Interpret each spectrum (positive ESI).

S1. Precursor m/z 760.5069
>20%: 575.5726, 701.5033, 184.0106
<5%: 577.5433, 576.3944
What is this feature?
Tentative composition C40H75NO10P+. Class: Glycerophospholipids. A better scan would help confirm this. Elutes at 2896 s.
Peaks:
575.5726 C39H75O2+

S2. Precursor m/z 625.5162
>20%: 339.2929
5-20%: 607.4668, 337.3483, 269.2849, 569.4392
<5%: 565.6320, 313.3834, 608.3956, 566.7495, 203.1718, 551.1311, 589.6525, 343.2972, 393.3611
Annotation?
Ion formula C41H69O4+; adduct and structure open. A better scan would help confirm this. Much of the strong signal is not assigned to this ion. Elutes at 2897 s.

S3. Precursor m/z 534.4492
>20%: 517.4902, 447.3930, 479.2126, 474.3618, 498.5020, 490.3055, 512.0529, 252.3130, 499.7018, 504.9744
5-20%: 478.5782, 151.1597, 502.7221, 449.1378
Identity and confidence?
Tentative composition C33H60NO4+. A better scan would help confirm this. Elutes at 2903 s.

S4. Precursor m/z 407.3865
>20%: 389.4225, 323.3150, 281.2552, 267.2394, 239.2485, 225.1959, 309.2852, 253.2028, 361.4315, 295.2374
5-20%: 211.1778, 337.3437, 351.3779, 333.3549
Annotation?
Ion formula C27H51O2+; adduct and structure open. A better scan would help confirm this. Much of the strong signal is not assigned to this ion. Elutes at 2927 s.

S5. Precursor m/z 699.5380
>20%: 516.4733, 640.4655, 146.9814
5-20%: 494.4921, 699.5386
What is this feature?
Ion C37H77N2NaO6P+, likely [M+Na]+ of C37H77N2O6P; structure open. Elutes at 2932 s.
Peaks:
699.5386 C37H77N2NaO6P+ (precursor)
640.4655 C34H68NNaO6P+
516.4733 C32H63NNaO2+
494.4921 C32H64NO2+
146.9814 C2H5NaO4P+

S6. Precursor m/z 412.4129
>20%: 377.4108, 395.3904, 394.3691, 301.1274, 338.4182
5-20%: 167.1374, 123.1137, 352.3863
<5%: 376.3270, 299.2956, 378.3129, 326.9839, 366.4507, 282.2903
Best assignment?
Tentative composition C26H54NO2+. Much of the strong signal is not assigned to this ion. Elutes at 2937 s.

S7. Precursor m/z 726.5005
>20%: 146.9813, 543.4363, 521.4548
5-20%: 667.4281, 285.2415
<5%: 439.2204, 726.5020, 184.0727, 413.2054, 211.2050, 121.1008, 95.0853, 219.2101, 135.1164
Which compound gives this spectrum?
Ion C38H74NNaO8P+, likely [M+Na]+ of C38H74NO8P; structure open. Class: Glycerophospholipids. Elutes at 2946 s.
Peaks:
726.5020 C38H74NNaO8P+ (precursor)
667.4281 C35H65NaO8P+
543.4363 C33H60NaO4+
439.2204 C21H37NaO6P+
285.2415 C17H33O3+
146.9813 C2H5NaO4P+

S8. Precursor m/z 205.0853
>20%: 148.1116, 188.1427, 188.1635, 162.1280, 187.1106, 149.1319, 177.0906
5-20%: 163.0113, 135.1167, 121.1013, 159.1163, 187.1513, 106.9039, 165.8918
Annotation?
Tentative composition C12H13O3+. The call may need more than this one scan. Elutes at 2954 s.

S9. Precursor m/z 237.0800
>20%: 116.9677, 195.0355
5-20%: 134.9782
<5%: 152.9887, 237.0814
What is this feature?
Likely calcium adduct ion: CaC8H21O3S+. Elutes at 2957 s.

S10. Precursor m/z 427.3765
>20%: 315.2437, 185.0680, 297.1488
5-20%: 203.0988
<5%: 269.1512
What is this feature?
Tentative composition C26H51O4+. A better scan would help confirm this. Much of the strong signal is not assigned to this ion. Elutes at 2963 s.

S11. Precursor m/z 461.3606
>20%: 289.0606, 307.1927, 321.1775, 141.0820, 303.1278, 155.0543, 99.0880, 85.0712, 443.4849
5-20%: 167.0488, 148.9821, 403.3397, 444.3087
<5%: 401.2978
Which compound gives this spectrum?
Ion formula C29H49O4+; adduct and structure open. A better scan would help confirm this. Much of the strong signal is not assigned to this ion. Elutes at 2965 s.

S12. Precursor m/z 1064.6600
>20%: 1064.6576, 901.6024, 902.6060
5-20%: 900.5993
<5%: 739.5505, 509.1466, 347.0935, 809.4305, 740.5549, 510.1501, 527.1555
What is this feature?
Tentative composition C52H97NNaO19+. What was isolated is the M+2 isotope of that ion. Elutes at 2969 s.

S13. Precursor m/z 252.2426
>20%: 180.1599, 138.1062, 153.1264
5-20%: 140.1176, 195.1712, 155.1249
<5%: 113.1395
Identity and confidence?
Ion formula C15H30N3+; adduct and structure open. A better scan would help confirm this. Much of the strong signal is not assigned to this ion. Elutes at 2971 s.

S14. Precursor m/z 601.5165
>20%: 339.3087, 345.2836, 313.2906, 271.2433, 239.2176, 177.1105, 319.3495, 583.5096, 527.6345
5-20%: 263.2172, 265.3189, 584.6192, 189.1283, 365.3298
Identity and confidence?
Tentative composition C39H69O4+. Elutes at 2973 s.

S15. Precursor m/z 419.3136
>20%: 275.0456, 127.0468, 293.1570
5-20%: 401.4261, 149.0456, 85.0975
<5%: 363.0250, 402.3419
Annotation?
Ion formula C26H43O4+; adduct and structure open. A better scan would help confirm this. Much of the strong signal is not assigned to this ion. Elutes at 2998 s.

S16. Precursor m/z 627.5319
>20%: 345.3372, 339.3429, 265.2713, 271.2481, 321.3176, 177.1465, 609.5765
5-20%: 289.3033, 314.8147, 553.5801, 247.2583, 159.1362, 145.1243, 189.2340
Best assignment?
Tentative composition C41H71O4+. Elutes at 3010 s.

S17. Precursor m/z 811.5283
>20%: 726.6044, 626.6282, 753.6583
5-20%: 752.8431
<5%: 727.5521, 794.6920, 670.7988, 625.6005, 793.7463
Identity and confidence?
Tentative composition C46H76NaO10+. Much of the strong signal is not assigned to this ion. Elutes at 3014 s.

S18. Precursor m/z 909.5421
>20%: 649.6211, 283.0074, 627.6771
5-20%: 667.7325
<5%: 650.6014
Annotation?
Tentative composition C47H83NaO13P+. Elutes at 3021 s.
Peaks:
283.0074 C11H7O9+

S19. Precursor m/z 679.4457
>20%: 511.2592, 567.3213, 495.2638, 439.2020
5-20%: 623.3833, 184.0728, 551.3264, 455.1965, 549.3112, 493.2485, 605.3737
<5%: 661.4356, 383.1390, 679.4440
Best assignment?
Tentative composition C42H64O5P+. Elutes at 3023 s.
Peaks:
679.4440 C42H64O5P+ (precursor)
623.3833 C38H56O5P+
605.3737 C38H54O4P+
567.3213 C34H48O5P+
551.3264 C34H48O4P+
549.3112 C34H46O4P+
511.2592 C30H40O5P+
495.2638 C30H40O4P+
493.2485 C30H38O4P+
455.1965 C26H32O5P+
439.2020 C26H32O4P+
Structure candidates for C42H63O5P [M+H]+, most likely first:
CC(C)(C)c1ccc(OP(=O)(Oc2ccc(C(C)(C)C)cc2C(C)(C)C)Oc2ccc(C(C)(C)CO)cc2C(C)(C)C)c(C(C)(C)C)c1 (in silico), p=14%
something else, p=86%

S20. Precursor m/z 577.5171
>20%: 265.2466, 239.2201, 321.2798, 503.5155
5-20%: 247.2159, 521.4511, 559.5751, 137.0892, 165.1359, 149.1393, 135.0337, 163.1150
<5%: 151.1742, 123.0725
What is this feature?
Ion formula C37H69O4+; adduct and structure open. A better scan would help confirm this. Elutes at 3028 s.

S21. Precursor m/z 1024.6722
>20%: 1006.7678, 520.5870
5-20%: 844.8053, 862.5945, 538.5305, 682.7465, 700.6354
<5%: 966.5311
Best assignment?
Tentative composition C52H98NO18+. This ion alone may not settle the call. Much of the strong signal is not assigned to this ion. Elutes at 3034 s.

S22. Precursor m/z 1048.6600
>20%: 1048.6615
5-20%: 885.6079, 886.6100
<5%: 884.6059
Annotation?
Tentative composition C52H97NNaO18+. What was isolated is the M+2 isotope of that ion. Elutes at 3041 s.

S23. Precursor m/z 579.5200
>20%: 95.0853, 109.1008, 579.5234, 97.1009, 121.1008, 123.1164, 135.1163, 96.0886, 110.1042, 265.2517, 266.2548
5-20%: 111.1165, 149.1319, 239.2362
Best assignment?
Low-mass fragments fit 149.1319 C11H17+, 135.1163 C10H15+, 123.1164 C9H15+, 121.1008 C9H13+, 111.1165 C8H15+, 109.1008 C8H13+, 97.1009 C7H13+, 95.0853 C7H11+. Elutes at 3048 s.

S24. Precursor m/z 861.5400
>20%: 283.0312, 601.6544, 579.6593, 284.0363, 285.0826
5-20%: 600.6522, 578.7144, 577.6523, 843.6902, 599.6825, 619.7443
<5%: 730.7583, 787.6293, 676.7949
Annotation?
Ion formula C45H82O13P+; adduct and structure open. This ion alone may not settle the call. Elutes at 3054 s.

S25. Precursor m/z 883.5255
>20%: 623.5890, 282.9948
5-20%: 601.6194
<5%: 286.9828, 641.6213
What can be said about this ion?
Ion formula C45H81NaO13P+; adduct and structure open. A better scan would help confirm this. Elutes at 3055 s.

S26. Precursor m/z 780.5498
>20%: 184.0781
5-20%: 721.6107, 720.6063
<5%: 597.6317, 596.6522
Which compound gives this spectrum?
Ion formula C44H79NO8P+; adduct and structure open. Much of the strong signal is not assigned to this ion. Elutes at 3064 s.

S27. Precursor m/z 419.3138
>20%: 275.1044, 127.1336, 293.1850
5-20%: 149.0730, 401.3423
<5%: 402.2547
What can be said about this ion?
Ion formula C26H43O4+; adduct and structure open. A better scan would help confirm this. Much of the strong signal is not assigned to this ion. Elutes at 3068 s.

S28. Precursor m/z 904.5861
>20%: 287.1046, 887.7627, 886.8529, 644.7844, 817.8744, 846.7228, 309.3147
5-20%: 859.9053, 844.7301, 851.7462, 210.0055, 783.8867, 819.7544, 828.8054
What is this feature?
A weak lead: PI 38:4, C47H83O13P, [M+NH4]+. Elutes at 3071 s.

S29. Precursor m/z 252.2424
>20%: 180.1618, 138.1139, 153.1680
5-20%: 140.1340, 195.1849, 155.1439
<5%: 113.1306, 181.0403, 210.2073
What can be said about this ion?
Ion C15H30N3+, likely [M+H]+ of C15H29N3; structure open. A better scan would help confirm this. Elutes at 3080 s.
Peaks:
195.1849 C12H23N2+

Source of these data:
Organism: Homo sapiens
Instrument: LTQ Orbitrap Velos
Run details: material: primary human airway epithelial cells; treatment: mock infection; method: lipidomics, positive mode, LTQ Orbitrap Velos, HSS T3 column; extract: MPLEx chloroform/methanol, organic phase; time: 12 h
Study: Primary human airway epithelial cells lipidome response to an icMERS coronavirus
